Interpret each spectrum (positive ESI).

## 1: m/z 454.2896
282.279 999 C18H36NO+
313.273 244 C19H37O3+
283.282 191
299.258 138 C18H35O3+
155.011 122
300.260 69
119.084 63 C9H11+
133.086 55 C6H13O3+
314.277 48
95.083 43 C7H11+
Annotation?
Probably LPE 16:0, C21H44NO7P, as [M+H]+. Estimated probability 0.80. Retention 10.6 min.

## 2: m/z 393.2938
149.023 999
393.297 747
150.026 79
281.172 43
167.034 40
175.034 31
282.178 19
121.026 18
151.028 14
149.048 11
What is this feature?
C22H42NaO4+; most likely C22H42O4 as [M+Na]+. No structure assigned. Retention 14.5 min.

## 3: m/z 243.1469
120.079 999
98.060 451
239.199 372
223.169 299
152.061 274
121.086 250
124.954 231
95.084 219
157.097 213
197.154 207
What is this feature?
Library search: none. No formula scored well. Retention 10.0 min.

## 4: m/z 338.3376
97.100 999 C7H13+
95.084 620 C7H11+
111.116 495 C8H15+
114.091 438 C6H12NO+
100.075 429 C5H10NO+
121.100 429 C9H13+
135.116 406 C10H15+
109.100 402 C8H13+
97.063 401 C6H9O+
338.342 390 C22H44NO+ (precursor)
Which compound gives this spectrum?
Tentatively the lipid FA 22:1 amide (C22H43NO, [M+H]+). Estimated probability 0.51. Retention 14.5 min.

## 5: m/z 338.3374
97.100 999 C7H13+
95.084 558 C7H11+
114.091 519 C6H12NO+
100.075 451 C5H10NO+
111.116 441 C8H15+
135.116 436 C10H15+
97.063 386 C6H9O+
338.340 374 C22H44NO+ (precursor)
121.100 361 C9H13+
111.079 330 C7H11O+
What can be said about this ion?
Tentatively the lipid FA 22:1 amide (C22H43NO, [M+H]+). Estimated probability 0.51. Retention 14.5 min.

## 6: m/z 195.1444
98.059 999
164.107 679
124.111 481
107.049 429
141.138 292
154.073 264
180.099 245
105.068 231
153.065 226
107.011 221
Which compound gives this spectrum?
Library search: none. No formula scored well. By mass alone: 141.138 C8H17N2+. Retention 10.9 min.

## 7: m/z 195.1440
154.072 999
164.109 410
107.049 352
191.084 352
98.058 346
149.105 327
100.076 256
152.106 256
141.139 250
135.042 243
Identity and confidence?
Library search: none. No formula scored well. Retention 10.7 min.

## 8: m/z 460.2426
319.227 999
250.142 899
460.243 484 C20H40NNaO7P+ (precursor)
233.091 360
320.229 235
228.161 145
288.232 119 C19H30NO+
131.085 114 C10H11+
251.145 104
268.150 89
What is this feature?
C20H40NNaO7P+; most likely C20H40NO7P as [M+Na]+. No structure assigned. Estimated probability 0.72. Retention 9.0 min.

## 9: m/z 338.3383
97.100 999 C7H13+
95.084 848 C7H11+
338.341 450 C22H44NO+ (precursor)
100.075 446 C5H10NO+
109.100 445 C8H13+
111.116 430 C8H15+
114.090 423 C6H12NO+
135.116 419 C10H15+
121.101 389 C9H13+
97.064 371 C6H9O+
What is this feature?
Tentatively the lipid FA 22:1 amide (C22H43NO, [M+H]+). Estimated probability 0.51. Retention 14.6 min.

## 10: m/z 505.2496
505.253 999 C22H43NaO9P+ (precursor)
195.003 824
176.993 390
311.258 362 C19H35O3+
102.066 130
133.085 123 C6H13O3+
269.040 111
124.080 93
413.206 92
312.261 90
Identity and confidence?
C22H43NaO9P+; most likely C22H43O9P as [M+Na]+. No structure assigned. Class: Glycerophospholipids. Estimated probability 0.98. Retention 10.5 min.

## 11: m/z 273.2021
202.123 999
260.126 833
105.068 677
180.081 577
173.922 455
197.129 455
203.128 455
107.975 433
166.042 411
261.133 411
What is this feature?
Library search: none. No formula scored well. Retention 9.8 min.

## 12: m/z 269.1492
213.091 999 C14H13O2+
135.043 828 C8H7O2+
107.048 807 C7H7O+
167.086 267 C13H11+
152.061 201
165.069 171 C13H9+
177.069 146
214.095 142
195.080 137 C14H11O+
103.053 135 C8H7+
What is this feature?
Ion formula probably C18H21O2+. A better scan would help confirm this. Estimated probability 0.54. Retention 9.2 min.

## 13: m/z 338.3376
97.100 999 C7H13+
95.084 553 C7H11+
111.115 530 C8H15+
114.090 449 C6H12NO+
121.100 447 C9H13+
135.116 441 C10H15+
100.075 374 C5H10NO+
128.106 332 C7H14NO+
107.084 320 C8H11+
109.101 282 C8H13+
Best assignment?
Tentatively the lipid FA 22:1 amide (C22H43NO, [M+H]+). Estimated probability 0.50. Retention 14.5 min.

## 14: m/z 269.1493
213.091 999 C14H13O2+
135.044 786 C8H7O2+
107.048 601 C7H7O+
167.085 210 C13H11+
152.061 197
177.070 144
165.070 142 C13H9+
195.080 130 C14H11O+
103.053 129 C8H7+
214.094 123
Annotation?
Ion formula probably C18H21O2+. A better scan would help confirm this. Estimated probability 0.61. Retention 9.2 min.

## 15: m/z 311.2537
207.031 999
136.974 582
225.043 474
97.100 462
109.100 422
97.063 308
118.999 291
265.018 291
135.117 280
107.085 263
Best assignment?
Ion formula probably C19H35O3+. A better scan would help confirm this. Some main peaks are unassigned, so the spectrum may be mixed. Retention 9.6 min.

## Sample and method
Organism: Photorhabdus or Xenorhabdus
Acquired on: impact
Preparation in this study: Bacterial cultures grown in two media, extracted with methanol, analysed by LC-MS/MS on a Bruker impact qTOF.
Method: Bruker impact qTOF LC-MS/MS
Material: bacterial culture extract
Extract: methanol
Dataset: PhotoXeno Thai screen
Repository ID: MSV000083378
